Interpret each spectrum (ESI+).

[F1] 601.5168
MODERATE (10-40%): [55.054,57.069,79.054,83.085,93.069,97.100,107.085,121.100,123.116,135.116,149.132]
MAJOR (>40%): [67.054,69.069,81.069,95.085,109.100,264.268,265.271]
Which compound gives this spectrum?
Small ions: 149.132 C11H17+, 135.116 C10H15+, 123.116 C9H15+, 121.100 C9H13+, 109.100 C8H13+, 107.085 C8H11+, 97.100 C7H13+, 95.085 C7H11+, 93.069 C7H9+, 83.085 C6H11+, 81.069 C6H9+, 79.054 C6H7+, 69.069 C5H9+, 67.054 C5H7+, 57.069 C4H9+, 55.054 C4H7+. tR 14.8 min.

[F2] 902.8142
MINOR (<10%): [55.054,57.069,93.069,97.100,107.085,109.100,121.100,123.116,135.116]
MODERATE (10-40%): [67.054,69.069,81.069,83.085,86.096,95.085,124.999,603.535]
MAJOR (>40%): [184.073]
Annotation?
Small ions: 135.116 C10H15+, 121.100 C9H13+, 109.100 C8H13+, 97.100 C7H13+, 95.085 C7H11+, 93.069 C7H9+, 86.096 C5H12N+, 83.085 C6H11+, 81.069 C6H9+, 69.069 C5H9+, 67.054 C5H7+, 57.069 C4H9+, 55.054 C4H7+. tR 14.7 min.

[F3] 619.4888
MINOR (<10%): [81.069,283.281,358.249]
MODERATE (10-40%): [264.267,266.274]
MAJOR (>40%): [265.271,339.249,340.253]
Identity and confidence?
Best ion formula, uncertain: C36H68NaO6+. Another ion of the same compound would help confirm this. Some main peaks are unassigned, so the spectrum may be mixed. tR 14.7 min.

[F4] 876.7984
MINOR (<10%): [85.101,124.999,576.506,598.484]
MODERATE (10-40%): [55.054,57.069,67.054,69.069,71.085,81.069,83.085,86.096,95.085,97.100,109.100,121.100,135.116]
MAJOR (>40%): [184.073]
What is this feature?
Small ions: 135.116 C10H15+, 121.100 C9H13+, 109.100 C8H13+, 97.100 C7H13+, 95.085 C7H11+, 86.096 C5H12N+, 85.101 C6H13+, 83.085 C6H11+, 81.069 C6H9+, 71.085 C5H11+, 69.069 C5H9+, 67.054 C5H7+, 57.069 C4H9+, 55.054 C4H7+. tR 14.7 min.

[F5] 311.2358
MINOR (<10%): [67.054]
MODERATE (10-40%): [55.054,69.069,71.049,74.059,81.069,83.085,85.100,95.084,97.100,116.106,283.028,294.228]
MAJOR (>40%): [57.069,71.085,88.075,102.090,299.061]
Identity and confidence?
Best ion formula, uncertain: C22H31O+. This scan alone may not settle the call. Some main peaks are unassigned, so the spectrum may be mixed. tR 14.8 min.

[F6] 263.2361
MODERATE (10-40%): [55.054 [C4H7+],57.069 [C4H9+],69.069 [C5H9+],79.054 [C6H7+],105.069 [C8H9+],107.085 [C8H11+],119.085 [C9H11+],121.100 [C9H13+],123.116 [C9H15+],133.100 [C10H13+],147.116 [C11H15+],245.225 [C18H29+ loss of H2O]]
MAJOR (>40%): [67.054 [C5H7+],81.069 [C6H9+],93.069 [C7H9+],95.085 [C7H11+],109.100 [C8H13+],263.236 [C18H31O+ precursor]]
Annotation?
Ion formula C18H31O+; adduct and structure open. Class: Fatty Acyls. tR 14.7 min.

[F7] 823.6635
MINOR (<10%): [55.054 [C4H7+],67.054 [C5H7+],69.069 [C5H9+],80.909,81.069 [C6H9+],147.985,608.148]
MODERATE (10-40%): [57.069 [C4H9+],71.072,87.099,95.085 [C7H11+],185.076,641.600,766.595]
MAJOR (>40%): [86.096 [C5H12N+],146.981 [C2H5NaO4P+],184.073,642.603]
Annotation?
Best ion formula, uncertain: C46H93N2NaO6P+. tR 14.7 min.

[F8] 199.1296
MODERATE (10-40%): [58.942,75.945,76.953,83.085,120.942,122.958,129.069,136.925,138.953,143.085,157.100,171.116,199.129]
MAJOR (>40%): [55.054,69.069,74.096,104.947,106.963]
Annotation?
Small ions: 74.096 C4H12N+. tR 14.8 min.

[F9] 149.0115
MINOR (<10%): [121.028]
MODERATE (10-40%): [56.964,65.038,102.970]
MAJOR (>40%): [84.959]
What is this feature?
Probably not a sample metabolite as such: calcium adduct ion, CaC3H9O4+. This scan alone may not settle the call. tR 14.8 min.

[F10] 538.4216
MINOR (<10%): [60.080 [C3H10N+],124.999 [C2H6O4P+]]
MODERATE (10-40%): [86.096 [C5H12N+],184.073 [C5H15NO4P+],538.420 [C28H61NO6P+ precursor]]
MAJOR (>40%): [104.106 [C5H14NO+]]
What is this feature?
C28H61NO6P+; most likely C28H60NO6P as [M+H]+. No structure assigned. tR 14.7 min.

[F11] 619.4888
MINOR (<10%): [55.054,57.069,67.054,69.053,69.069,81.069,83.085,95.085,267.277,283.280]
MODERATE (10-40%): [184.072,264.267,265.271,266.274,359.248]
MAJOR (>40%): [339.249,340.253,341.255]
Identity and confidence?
Small ions: 95.085 C7H11+, 83.085 C6H11+, 81.069 C6H9+, 69.069 C5H9+, 67.054 C5H7+, 57.069 C4H9+, 55.054 C4H7+. tR 14.7 min.

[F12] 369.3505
MODERATE (10-40%): [83.085 [C6H11+],96.088,136.119]
MAJOR (>40%): [57.069 [C4H9+],69.069 [C5H9+],71.085 [C5H11+],73.046,81.069 [C6H9+],91.057,95.085 [C7H11+],107.051,109.101 [C8H13+],135.116 [C10H15+],147.116 [C11H15+],148.119,161.131 [C12H17+],162.135,285.008]
Identity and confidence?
Ion formula C27H45+; adduct and structure open. This scan alone may not settle the call. tR 14.8 min.

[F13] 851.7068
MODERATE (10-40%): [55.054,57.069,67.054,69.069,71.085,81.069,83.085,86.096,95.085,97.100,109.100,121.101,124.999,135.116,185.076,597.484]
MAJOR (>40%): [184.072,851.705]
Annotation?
Small ions: 135.116 C10H15+, 121.101 C9H13+, 109.100 C8H13+, 97.100 C7H13+, 95.085 C7H11+, 86.096 C5H12N+, 83.085 C6H11+, 81.069 C6H9+, 71.085 C5H11+, 69.069 C5H9+, 67.054 C5H7+, 57.069 C4H9+, 55.054 C4H7+. tR 14.8 min.

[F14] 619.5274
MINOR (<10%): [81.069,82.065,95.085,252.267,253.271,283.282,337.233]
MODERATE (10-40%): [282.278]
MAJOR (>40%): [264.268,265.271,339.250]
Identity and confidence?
Best ion formula, uncertain: C39H71O5+. This scan alone may not settle the call. tR 14.8 min.

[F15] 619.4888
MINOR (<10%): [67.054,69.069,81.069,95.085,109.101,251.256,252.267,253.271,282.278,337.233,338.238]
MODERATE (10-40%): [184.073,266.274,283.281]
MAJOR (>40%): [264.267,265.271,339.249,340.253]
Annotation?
Best ion formula, uncertain: C36H68NaO6+. This scan alone may not settle the call. Some main peaks are unassigned, so the spectrum may be mixed. tR 14.9 min.

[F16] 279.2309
MODERATE (10-40%): [55.054 [C4H7+],57.069 [C4H9+],69.069 [C5H9+],79.054 [C6H7+],84.959,93.069 [C7H9+],107.085 [C8H11+],109.100 [C8H13+],121.100 [C9H13+],123.116 [C9H15+],135.116 [C10H15+],173.011,219.056,279.231 [C18H31O2+ precursor]]
MAJOR (>40%): [67.054 [C5H7+],81.069 [C6H9+],95.085 [C7H11+],149.023]
Which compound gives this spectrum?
Tentatively the lipid FA 18:2;O (C18H32O3, [M+H-H2O]+). tR 14.7 min.

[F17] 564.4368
MINOR (<10%): [60.080 [C3H10N+],124.999 [C2H6O4P+]]
MODERATE (10-40%): [86.096 [C5H12N+],184.073 [C5H15NO4P+],564.437 [C30H63NO6P+ precursor]]
MAJOR (>40%): [104.106 [C5H14NO+]]
Which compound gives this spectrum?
C30H63NO6P+; most likely C30H62NO6P as [M+H]+. No structure assigned. Class: Glycerophospholipids. tR 14.8 min.

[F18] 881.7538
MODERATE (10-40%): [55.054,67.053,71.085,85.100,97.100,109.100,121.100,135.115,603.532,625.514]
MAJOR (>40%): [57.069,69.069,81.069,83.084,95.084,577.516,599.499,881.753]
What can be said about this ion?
Small ions: 85.100 C6H13+, 71.085 C5H11+, 69.069 C5H9+, 67.053 C5H7+, 57.069 C4H9+, 55.054 C4H7+. tR 14.7 min.

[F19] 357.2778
MAJOR (>40%): [67.054 [C5H7+],81.069 [C6H9+],91.054 [C7H7+],93.069 [C7H9+],95.085 [C7H11+],107.085 [C8H11+],119.085 [C9H11+],121.100 [C9H13+],131.085 [C10H11+],132.088,133.100 [C10H13+],145.100 [C11H13+],159.116 [C12H15+],160.119,174.135,270.229,294.229,312.239]
What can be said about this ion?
Best ion formula, uncertain: C24H37O2+. tR 14.8 min.

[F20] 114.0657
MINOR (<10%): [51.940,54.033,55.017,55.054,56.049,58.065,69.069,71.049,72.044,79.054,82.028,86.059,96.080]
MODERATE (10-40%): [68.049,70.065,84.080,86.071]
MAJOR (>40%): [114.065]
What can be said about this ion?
C4H8N3O+; most likely C4H7N3O as [M+H]+. No structure assigned. tR 14.8 min.

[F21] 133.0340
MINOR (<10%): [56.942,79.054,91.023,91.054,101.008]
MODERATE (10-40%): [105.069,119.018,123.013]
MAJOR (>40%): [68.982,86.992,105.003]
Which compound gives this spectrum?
Probably not a sample metabolite as such: magnesium adduct ion, MgC3H9O4+. tR 14.8 min.

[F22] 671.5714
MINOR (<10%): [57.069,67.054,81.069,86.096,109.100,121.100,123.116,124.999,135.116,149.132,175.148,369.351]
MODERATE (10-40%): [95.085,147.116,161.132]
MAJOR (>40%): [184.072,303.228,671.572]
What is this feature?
Small ions: 161.132 C12H17+, 149.132 C11H17+, 147.116 C11H15+, 135.116 C10H15+, 123.116 C9H15+, 109.100 C8H13+, 95.085 C7H11+, 86.096 C5H12N+, 81.069 C6H9+, 67.054 C5H7+, 57.069 C4H9+. tR 14.7 min.

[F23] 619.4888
MODERATE (10-40%): [264.267,265.271]
MAJOR (>40%): [339.249 [C18H36NaO4+],619.488 [C36H68NaO6+ precursor]]
Which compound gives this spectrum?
Best ion formula, uncertain: C36H68NaO6+. This scan alone may not settle the call. tR 14.7 min.

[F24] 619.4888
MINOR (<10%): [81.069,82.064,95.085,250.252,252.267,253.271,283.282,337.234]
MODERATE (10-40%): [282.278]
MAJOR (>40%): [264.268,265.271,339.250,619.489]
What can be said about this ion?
Best ion formula, uncertain: C36H68NaO6+. This scan alone may not settle the call. tR 14.9 min.

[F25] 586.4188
MINOR (<10%): [55.054 [C4H7+],57.070 [C4H9+],67.054 [C5H7+],69.069 [C5H9+],83.085 [C6H11+],107.085 [C8H11+],123.116 [C9H15+],165.125 [C9H18NaO+],527.346]
MODERATE (10-40%): [81.069 [C6H9+],86.096 [C5H12N+],95.085 [C7H11+],105.110,146.981 [C2H5NaO4P+],264.268,265.272]
MAJOR (>40%): [104.106 [C5H14NO+],528.349]
Identity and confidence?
Likely the lipid LPC O-22:1 (C30H62NO6P, [M+Na]+). tR 14.9 min.

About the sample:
Organism or sample type: Homo sapiens
MS platform: Orbitrap Fusion Lumos
Method: C18 HSS T3, positive mode
Material: plasma (NIST RM 8231 suite)
Extract: cold ethanol protein precipitation
Group: suite 1 material C
Data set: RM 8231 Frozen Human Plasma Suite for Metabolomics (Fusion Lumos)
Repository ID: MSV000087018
